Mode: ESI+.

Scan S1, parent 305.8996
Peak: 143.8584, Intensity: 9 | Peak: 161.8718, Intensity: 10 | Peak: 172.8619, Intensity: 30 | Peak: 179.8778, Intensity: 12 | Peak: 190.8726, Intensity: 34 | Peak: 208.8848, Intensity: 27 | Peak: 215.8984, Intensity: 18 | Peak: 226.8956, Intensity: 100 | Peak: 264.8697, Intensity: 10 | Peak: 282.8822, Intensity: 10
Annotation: Reads as inorganic or metal-containing ion. Observed at 12.3 min.

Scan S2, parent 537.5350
Peak: 281.2946, Intensity: 16 C18H37N2+ | Peak: 282.2784, Intensity: 100 C18H36NO+ | Peak: 283.2816, Intensity: 20 | Peak: 299.3139, Intensity: 10 | Peak: 300.3105, Intensity: 5
Annotation: Likely formula C34H68N2O2 ([M+H]+, ion C34H69N2O2+). A better scan would help confirm this. Observed at 11.2 min.
Chance of each structure for C34H68N2O2 [M+H]+: N-[2-(hexadecanoylamino)ethyl]hexadecanamide, CCCCCCCCCCCCCCCC(=O)NCCNC(=O)CCCCCCCCCCCCCCC (0.45); something else (0.55)

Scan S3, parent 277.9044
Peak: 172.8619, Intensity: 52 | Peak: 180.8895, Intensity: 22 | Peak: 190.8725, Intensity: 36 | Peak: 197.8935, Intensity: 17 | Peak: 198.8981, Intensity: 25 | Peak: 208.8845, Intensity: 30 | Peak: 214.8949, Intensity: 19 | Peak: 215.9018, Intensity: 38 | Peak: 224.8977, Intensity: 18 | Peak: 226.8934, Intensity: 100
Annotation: Reads as inorganic or metal-containing ion. Observed at 12.4 min.

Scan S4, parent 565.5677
Peak: 271.9184, Intensity: 5 | Peak: 282.2800, Intensity: 72 C18H36NO+ | Peak: 283.2825, Intensity: 26 | Peak: 284.2873, Intensity: 6 | Peak: 299.3113, Intensity: 10 | Peak: 309.3279, Intensity: 10 C20H41N2+ | Peak: 310.3105, Intensity: 100 C20H40NO+ | Peak: 311.3152, Intensity: 15 | Peak: 327.3341, Intensity: 16 | Peak: 565.5703, Intensity: 8 precursor
Annotation: Ion formula probably C36H73N2O2+. Observed at 9.0 min.
Chance of each structure for C36H72N2O2 [M+H]+: N-[2-(hexadecanoylamino)ethyl]octadecanamide, CCCCCCCCCCCCCCCCCC(=O)NCCNC(=O)CCCCCCCCCCCCCCC (0.15); N-[4-(hexadecanoylamino)butyl]hexadecanamide, CCCCCCCCCCCCCCCC(=O)NCCCCNC(=O)CCCCCCCCCCCCCCC (0.04); something else (0.81)

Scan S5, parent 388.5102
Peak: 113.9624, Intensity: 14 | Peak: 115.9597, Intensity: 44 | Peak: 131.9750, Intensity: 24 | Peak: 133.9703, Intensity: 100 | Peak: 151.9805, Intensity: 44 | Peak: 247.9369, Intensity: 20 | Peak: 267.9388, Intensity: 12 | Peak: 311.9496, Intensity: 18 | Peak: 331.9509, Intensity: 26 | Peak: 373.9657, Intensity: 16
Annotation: Reads as inorganic or metal-containing ion. Observed at 12.5 min.

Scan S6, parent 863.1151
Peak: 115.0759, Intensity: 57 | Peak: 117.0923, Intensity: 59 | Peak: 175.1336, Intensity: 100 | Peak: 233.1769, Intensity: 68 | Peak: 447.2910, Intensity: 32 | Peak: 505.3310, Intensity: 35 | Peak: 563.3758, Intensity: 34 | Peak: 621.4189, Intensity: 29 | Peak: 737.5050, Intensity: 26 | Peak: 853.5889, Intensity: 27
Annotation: By mass alone: 115.0759 C6H11O2+. Observed at 9.7 min.

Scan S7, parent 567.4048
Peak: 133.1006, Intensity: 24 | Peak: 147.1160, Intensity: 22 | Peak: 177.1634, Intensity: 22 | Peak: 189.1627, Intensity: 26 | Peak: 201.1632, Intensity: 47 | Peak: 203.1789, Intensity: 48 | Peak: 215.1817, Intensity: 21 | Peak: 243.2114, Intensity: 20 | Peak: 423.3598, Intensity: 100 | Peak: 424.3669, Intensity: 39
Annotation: Ion formula probably C36H55O5+. A better scan would help confirm this. Observed at 7.8 min.

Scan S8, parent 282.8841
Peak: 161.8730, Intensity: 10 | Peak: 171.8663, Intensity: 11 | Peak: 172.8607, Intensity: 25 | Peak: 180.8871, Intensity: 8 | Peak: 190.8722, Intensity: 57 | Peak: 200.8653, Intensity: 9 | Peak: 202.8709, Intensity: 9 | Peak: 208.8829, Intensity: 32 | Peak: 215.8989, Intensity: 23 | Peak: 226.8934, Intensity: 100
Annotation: Reads as inorganic or metal-containing ion. Observed at 12.5 min.

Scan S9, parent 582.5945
Peak: 281.2956, Intensity: 21 C18H37N2+ | Peak: 282.2790, Intensity: 100 C18H36NO+ | Peak: 283.2791, Intensity: 15 | Peak: 299.3045, Intensity: 31 | Peak: 300.3103, Intensity: 5 | Peak: 537.5306, Intensity: 15 | Peak: 538.5277, Intensity: 5
Annotation: Tentatively N-[2-(hexadecanoylamino)ethyl]octadecanamide, CCCCCCCCCCCCCCCCCC(=O)NCCNC(=O)CCCCCCCCCCCCCCC or a related isomer (C36H72N2O2, [M+NH4]+). Observed at 11.2 min.
Chance of each structure for C36H72N2O2 [M+NH4]+: N-[2-(hexadecanoylamino)ethyl]octadecanamide, CCCCCCCCCCCCCCCCCC(=O)NCCNC(=O)CCCCCCCCCCCCCCC (0.70); something else (0.30)

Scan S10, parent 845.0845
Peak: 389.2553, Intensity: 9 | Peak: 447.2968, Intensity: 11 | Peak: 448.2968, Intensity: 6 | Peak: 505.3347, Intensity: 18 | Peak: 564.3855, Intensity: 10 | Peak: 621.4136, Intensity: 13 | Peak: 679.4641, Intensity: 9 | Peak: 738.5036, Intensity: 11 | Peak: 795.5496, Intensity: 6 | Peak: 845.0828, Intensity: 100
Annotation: No annotation. Observed at 9.5 min.

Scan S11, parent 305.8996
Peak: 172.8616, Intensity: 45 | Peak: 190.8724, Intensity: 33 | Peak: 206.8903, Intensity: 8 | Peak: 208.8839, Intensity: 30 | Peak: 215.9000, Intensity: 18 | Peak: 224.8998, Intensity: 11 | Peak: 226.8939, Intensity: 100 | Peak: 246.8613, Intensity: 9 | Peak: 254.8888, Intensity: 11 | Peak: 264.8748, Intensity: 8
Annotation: Reads as inorganic or metal-containing ion. Observed at 12.4 min.

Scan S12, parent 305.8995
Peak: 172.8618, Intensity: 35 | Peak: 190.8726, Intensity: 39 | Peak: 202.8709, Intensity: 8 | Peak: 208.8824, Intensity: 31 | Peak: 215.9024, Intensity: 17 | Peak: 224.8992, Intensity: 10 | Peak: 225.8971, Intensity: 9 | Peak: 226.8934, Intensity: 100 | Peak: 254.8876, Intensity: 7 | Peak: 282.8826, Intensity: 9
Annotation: Reads as inorganic or metal-containing ion. Observed at 12.4 min.

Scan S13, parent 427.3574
Peak: 119.0857, Intensity: 52 C9H11+ | Peak: 133.1007, Intensity: 54 C10H13+ | Peak: 147.1160, Intensity: 55 | Peak: 175.1478, Intensity: 100 C13H19+ | Peak: 177.1632, Intensity: 36 C13H21+ | Peak: 189.1663, Intensity: 75 | Peak: 201.1644, Intensity: 71 C15H21+ | Peak: 203.1790, Intensity: 66 C15H23+ | Peak: 215.1778, Intensity: 90 | Peak: 409.3409, Intensity: 41
Annotation: The ion is C29H47O2+. A better scan would help confirm this. Observed at 8.4 min.
Chance of each structure for C29H46O2 [M+H]+: CC1C(=O)CCC2(C)C1CCC1(C)C2CCC2C3C4OCC3(CCC4(C)C)CCC21C (0.13); CC1(C)CCC23CCC4(C)C(CCC5C6(C)CCC(=O)C(C)(C)C6CCC54C)C2C1O3 (0.08); something else (0.79)

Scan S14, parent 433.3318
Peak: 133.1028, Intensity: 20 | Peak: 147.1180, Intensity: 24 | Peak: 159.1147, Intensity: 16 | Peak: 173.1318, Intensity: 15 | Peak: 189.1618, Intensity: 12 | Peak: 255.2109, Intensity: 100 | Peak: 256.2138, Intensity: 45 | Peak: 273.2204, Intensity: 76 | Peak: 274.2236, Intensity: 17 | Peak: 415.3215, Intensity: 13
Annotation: The ion is C27H45O4+. A better scan would help confirm this. Observed at 7.0 min.

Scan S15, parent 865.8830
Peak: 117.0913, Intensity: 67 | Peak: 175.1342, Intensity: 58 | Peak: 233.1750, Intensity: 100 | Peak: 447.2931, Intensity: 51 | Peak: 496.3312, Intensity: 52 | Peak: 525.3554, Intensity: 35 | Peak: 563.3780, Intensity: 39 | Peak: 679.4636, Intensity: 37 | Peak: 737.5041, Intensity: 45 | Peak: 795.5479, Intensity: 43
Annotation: By mass alone: 117.0913 C6H13O2+. Observed at 10.4 min.

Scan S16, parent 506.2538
Peak: 105.0702, Intensity: 100 C8H9+ | Peak: 106.0768, Intensity: 8 | Peak: 119.0494, Intensity: 17 C8H7O+ | Peak: 121.0660, Intensity: 12 C8H9O+ | Peak: 129.0570, Intensity: 7 | Peak: 249.1128, Intensity: 32 C14H17O4+ | Peak: 465.3298, Intensity: 5
Annotation: Tentatively Cc1ccc(C2OCC(C3OC(c4ccc(C)cc4)OC4COC(c5ccc(C)cc5)OC43)O2)cc1 or a related isomer (C30H32O6, [M+NH4]+). Observed at 7.5 min.
Chance of each structure for C30H32O6 [M+NH4]+: Cc1ccc(C2OCC(C3OC(c4ccc(C)cc4)OC4COC(c5ccc(C)cc5)OC43)O2)cc1 (0.19); something else (0.81)

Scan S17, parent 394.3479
Peak: 120.1031, Intensity: 4 | Peak: 134.0953, Intensity: 15 | Peak: 174.9928, Intensity: 3 | Peak: 179.0662, Intensity: 3 | Peak: 184.0831, Intensity: 3 | Peak: 201.8618, Intensity: 3 | Peak: 255.0897, Intensity: 4 | Peak: 322.2528, Intensity: 26 C23H32N+ loss of C5H12 | Peak: 323.2606, Intensity: 10 C23H33N+• | Peak: 394.3478, Intensity: 100 precursor
Annotation: [M+H]+ of C28H43N; probably DODPA, CC(C)(C)CC(C)(C)c1ccc(Nc2ccc(C(C)(C)CC(C)(C)C)cc2)cc1 or a near isomer. Likely class: Benzene and substituted derivatives. A better scan would help confirm this. Observed at 9.7 min.
Chance of each structure for C28H43N [M+H]+: DODPA, CC(C)(C)CC(C)(C)c1ccc(Nc2ccc(C(C)(C)CC(C)(C)C)cc2)cc1 (0.43); CCCCCC(C)(C)c1ccc(Nc2ccc(C(C)(C)CCCCC)cc2)cc1 (0.09); CCCC(C)C(C)(C)c1ccc(Nc2ccc(C(C)(C)C(C)CCC)cc2)cc1 (0.03); something else (0.45)

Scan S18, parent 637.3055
Peak: 147.1168, Intensity: 8 C11H15+ | Peak: 337.0237, Intensity: 41 C11H15O8P2+ | Peak: 393.0863, Intensity: 43 C15H23O8P2+ | Peak: 394.0902, Intensity: 6 | Peak: 469.1181, Intensity: 10 C21H27O8P2+ | Peak: 525.1800, Intensity: 42 C25H35O8P2+ | Peak: 526.1840, Intensity: 11 | Peak: 581.2431, Intensity: 100 C29H43O8P2+ loss of C4H8 | Peak: 582.2470, Intensity: 28 | Peak: 637.3054, Intensity: 27 precursor
Annotation: Ion formula probably C33H51O8P2+. Observed at 8.1 min.
Chance of each structure for C33H50O8P2 [M+H]+: CC(C)(C)c1ccc(OP2(=O)OCC3(CO2)COP(=O)(Oc2ccc(C(C)(C)C)cc2C(C)(C)C)OC3)c(C(C)(C)C)c1 (0.47); something else (0.53)

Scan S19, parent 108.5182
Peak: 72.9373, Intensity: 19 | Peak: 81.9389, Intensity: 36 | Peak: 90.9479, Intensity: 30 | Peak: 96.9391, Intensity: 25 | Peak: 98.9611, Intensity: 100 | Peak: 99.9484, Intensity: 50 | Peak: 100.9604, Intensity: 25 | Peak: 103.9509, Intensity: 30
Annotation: Reads as inorganic or metal-containing ion. Observed at 12.2 min.

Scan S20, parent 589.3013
Peak: 288.1395, Intensity: 6 C20H18NO+ | Peak: 301.1560, Intensity: 100 C17H21N2O3+ | Peak: 302.1566, Intensity: 24 | Peak: 587.5484, Intensity: 30
Annotation: Likely formula C33H40N4O6 ([M+H]+, ion C33H41N4O6+). A better scan would help confirm this. Observed at 8.9 min.
Chance of each structure for C33H40N4O6 [M+H]+: CCC1=C(C)C(=Cc2[nH]c(Cc3[nH]c(C=C4NC(=O)C(CC)=C4C)c(C)c3CCC(=O)O)c(CCC(=O)O)c2C)NC1=O (0.18); CCC1=C(C)C(=Cc2[nH]c(Cc3[nH]c(C=C4NC(=O)C(C)=C4CC)c(C)c3CCC(=O)O)c(CCC(=O)O)c2C)NC1=O (0.14); CCC1=C(C)C(=O)N=C1Cc1[nH]c(Cc2[nH]c(CC3=NC(=O)C(C)=C3CC)c(C)c2CCC(=O)O)c(CCC(=O)O)c1C (0.05); CCC1=C(C)C(=O)NC1=Cc1[nH]c(Cc2[nH]c(CC3=NC(=O)C(C)=C3CC)c(CCC(=O)O)c2C)c(C)c1CCC(=O)O (0.03); something else (0.60)

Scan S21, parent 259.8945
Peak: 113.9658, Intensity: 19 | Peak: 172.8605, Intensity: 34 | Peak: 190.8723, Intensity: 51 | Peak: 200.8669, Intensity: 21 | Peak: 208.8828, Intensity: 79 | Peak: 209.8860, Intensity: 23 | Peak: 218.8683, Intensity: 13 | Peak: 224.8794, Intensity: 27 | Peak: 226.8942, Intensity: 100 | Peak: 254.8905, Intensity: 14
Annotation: Reads as inorganic or metal-containing ion. Observed at 12.3 min.

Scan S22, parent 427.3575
Peak: 133.1027, Intensity: 55 | Peak: 159.1172, Intensity: 37 C12H15+ | Peak: 161.1326, Intensity: 52 C12H17+ | Peak: 177.1626, Intensity: 39 | Peak: 187.1493, Intensity: 36 C14H19+ | Peak: 189.1629, Intensity: 100 | Peak: 201.1643, Intensity: 63 C15H21+ | Peak: 203.1792, Intensity: 50 C15H23+ | Peak: 215.1787, Intensity: 52 | Peak: 409.3458, Intensity: 71 C29H45O+ loss of H2O
Annotation: The ion is C29H47O2+. Observed at 8.2 min.

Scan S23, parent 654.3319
Peak: 337.0196, Intensity: 23 | Peak: 393.0865, Intensity: 26 C15H23O8P2+ | Peak: 469.1096, Intensity: 8 | Peak: 525.1829, Intensity: 28 C25H35O8P2+ | Peak: 526.1772, Intensity: 9 C24H34NO8P2+ | Peak: 581.2434, Intensity: 100 C29H43O8P2+ loss of C4H11N | Peak: 582.2498, Intensity: 21 C29H44O8P2+• | Peak: 583.2554, Intensity: 9 | Peak: 637.3056, Intensity: 59 C33H51O8P2+ loss of NH3 | Peak: 638.3085, Intensity: 19
Annotation: Ion formula probably C33H54NO8P2+. The call may need more than this one scan. Observed at 8.1 min.
Chance of each structure for C33H50O8P2 [M+NH4]+: CC(C)(C)c1ccc(OP2(=O)OCC3(CO2)COP(=O)(Oc2ccc(C(C)(C)C)cc2C(C)(C)C)OC3)c(C(C)(C)C)c1 (0.30); something else (0.70)

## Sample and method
Source: Mus musculus
MS platform: impact
Study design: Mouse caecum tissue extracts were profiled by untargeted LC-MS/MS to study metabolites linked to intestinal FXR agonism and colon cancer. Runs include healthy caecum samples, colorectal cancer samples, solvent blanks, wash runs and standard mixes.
Extract: methanol-water (1:1)
Method: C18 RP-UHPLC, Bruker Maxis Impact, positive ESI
Health: healthy
Material: caecum tissue
Dataset: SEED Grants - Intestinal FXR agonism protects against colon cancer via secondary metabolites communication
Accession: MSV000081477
